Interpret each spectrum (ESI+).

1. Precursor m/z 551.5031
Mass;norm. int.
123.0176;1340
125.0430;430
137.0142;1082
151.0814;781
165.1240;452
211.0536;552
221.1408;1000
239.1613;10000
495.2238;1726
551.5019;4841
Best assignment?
Ion formula C35H67O4+; adduct and structure open. A better scan would help confirm this. Some main peaks are unassigned, so the spectrum may be mixed. It comes off at 1383 s.

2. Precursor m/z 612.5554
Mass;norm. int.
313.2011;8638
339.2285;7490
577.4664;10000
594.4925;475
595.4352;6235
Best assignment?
Ion formula C37H74NO5+; adduct and structure open. A better scan would help confirm this. Some main peaks are unassigned, so the spectrum may be mixed. It comes off at 1386 s.

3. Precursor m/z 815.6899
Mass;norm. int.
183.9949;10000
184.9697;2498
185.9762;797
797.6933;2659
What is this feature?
Tentative composition C47H94N2O6P+. What was isolated is the M+2 isotope of that ion. It comes off at 1387 s.

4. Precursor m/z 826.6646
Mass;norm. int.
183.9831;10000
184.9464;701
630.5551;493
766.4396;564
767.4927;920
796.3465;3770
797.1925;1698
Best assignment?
Tentative composition C48H93NO7P+. A better scan would help confirm this. Some main peaks are unassigned, so the spectrum may be mixed. It comes off at 1389 s.

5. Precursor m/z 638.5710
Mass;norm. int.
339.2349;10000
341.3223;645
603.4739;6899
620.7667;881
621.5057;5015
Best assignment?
Ion formula C39H76NO5+; adduct and structure open. A better scan would help confirm this. Some main peaks are unassigned, so the spectrum may be mixed. It comes off at 1399 s.

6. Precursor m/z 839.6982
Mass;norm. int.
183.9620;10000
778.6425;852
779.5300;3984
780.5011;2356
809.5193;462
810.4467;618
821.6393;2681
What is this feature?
Tentative composition C49H96N2O6P+. A better scan would help confirm this. Some main peaks are unassigned, so the spectrum may be mixed. It comes off at 1405 s.

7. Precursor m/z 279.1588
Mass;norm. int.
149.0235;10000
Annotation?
Likely formula C16H22O4 ([M+H]+, ion C16H23O4+). Class: Benzene and substituted derivatives. A better scan would help confirm this. (p = 0.75). It comes off at 1413 s.
Ranked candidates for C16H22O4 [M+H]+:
  Dibutyl phthalate, CCCCOC(=O)c1ccccc1C(=O)OCCCC, p=25%
  Octyl hydrogen phthalate, CCCCCCCCOC(=O)c1ccccc1C(=O)O, p=6%
  Diisobutyl phthalate, CC(C)COC(=O)c1ccccc1C(=O)OCC(C)C, p=5%
  not listed, p=64%
Assigned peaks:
  m/z 149.0235 C8H5O3+

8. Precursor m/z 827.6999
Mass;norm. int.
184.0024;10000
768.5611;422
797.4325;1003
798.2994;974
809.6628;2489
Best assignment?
Tentative composition C48H96N2O6P+. A better scan would help confirm this. It comes off at 1421 s.

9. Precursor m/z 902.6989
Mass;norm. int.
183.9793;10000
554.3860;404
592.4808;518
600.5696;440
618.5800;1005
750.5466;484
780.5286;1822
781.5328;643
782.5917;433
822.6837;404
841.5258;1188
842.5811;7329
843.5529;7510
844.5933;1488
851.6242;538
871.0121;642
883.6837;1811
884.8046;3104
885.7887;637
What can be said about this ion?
Tentative composition C54H97NO7P+. A better scan would help confirm this. It comes off at 1422 s.

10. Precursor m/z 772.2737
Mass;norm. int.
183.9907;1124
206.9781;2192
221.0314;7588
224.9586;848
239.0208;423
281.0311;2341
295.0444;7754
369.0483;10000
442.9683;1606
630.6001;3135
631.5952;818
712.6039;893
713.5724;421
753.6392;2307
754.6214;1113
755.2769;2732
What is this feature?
Reads as siloxane background ion. A better scan would help confirm this. (p = 0.93). It comes off at 1427 s.

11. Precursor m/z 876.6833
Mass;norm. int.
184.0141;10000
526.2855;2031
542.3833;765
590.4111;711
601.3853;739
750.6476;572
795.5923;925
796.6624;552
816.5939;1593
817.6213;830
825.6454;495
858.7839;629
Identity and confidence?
Tentative composition C52H95NO7P+. A better scan would help confirm this. (p = 0.79). It comes off at 1430 s.

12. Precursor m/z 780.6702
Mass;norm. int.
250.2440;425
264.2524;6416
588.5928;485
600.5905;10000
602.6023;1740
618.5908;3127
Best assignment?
Likely formula C47H91NO8 ([M+H-H2O]+, ion C47H90NO7+). Class: Sphingolipids. A better scan would help confirm this. (p = 0.92). It comes off at 1433 s.
Assigned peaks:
  m/z 600.5905 C37H78NO4+

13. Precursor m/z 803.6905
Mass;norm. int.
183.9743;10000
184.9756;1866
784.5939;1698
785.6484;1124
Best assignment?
Tentative composition C46H94N2O6P+. What was isolated is the M+2 isotope of that ion. It comes off at 1435 s.

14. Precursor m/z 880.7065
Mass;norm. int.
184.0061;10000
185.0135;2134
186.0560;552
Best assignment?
Tentative composition C52H97NO7P+. What was isolated is the M+2 isotope of that ion. It comes off at 1440 s.

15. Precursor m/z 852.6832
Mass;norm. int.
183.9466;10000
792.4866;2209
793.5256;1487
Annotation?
Tentative composition C50H95NO7P+. A better scan would help confirm this. Some main peaks are unassigned, so the spectrum may be mixed. It comes off at 1441 s.

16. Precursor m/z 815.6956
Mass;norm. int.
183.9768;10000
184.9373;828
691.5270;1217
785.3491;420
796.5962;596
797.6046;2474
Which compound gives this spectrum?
Tentative composition C47H96N2O6P+. A better scan would help confirm this. It comes off at 1442 s.

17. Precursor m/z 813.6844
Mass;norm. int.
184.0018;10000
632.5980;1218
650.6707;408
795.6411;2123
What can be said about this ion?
Tentative composition C47H94N2O6P+. A better scan would help confirm this. It comes off at 1444 s.

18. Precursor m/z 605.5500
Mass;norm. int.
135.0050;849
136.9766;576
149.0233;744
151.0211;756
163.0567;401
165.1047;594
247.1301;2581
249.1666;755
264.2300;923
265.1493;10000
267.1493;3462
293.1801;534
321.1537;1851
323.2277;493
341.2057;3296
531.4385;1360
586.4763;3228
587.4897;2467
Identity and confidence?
Ion formula C39H73O4+; adduct and structure open. A better scan would help confirm this. Some main peaks are unassigned, so the spectrum may be mixed. It comes off at 1448 s.

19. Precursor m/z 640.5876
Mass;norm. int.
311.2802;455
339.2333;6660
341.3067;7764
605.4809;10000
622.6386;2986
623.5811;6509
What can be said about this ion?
Ion formula C39H78NO5+; adduct and structure open. It comes off at 1451 s.

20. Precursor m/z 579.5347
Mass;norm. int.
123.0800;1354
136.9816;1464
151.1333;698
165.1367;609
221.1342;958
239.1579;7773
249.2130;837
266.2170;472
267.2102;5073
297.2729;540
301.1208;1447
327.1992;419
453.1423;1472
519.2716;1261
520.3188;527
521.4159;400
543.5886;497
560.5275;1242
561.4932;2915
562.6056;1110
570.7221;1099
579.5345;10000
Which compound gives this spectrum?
Ion formula C37H71O4+; adduct and structure open. A better scan would help confirm this. It comes off at 1451 s.

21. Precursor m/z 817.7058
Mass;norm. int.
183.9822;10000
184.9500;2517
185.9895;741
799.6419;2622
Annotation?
Tentative composition C47H96N2O6P+. What was isolated is the M+2 isotope of that ion. It comes off at 1454 s.

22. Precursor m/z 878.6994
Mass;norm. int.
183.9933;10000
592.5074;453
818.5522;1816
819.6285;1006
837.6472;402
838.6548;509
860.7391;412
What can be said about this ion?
Tentative composition C52H97NO7P+. A better scan would help confirm this. It comes off at 1456 s.

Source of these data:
Mass spectrometer: LTQ Velos ETD
Study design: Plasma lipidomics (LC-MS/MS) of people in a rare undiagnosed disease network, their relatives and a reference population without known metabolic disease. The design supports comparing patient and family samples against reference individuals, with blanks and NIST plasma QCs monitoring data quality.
Run type: pooled QC
Method: LC-MS/MS lipidomics positive mode
Project: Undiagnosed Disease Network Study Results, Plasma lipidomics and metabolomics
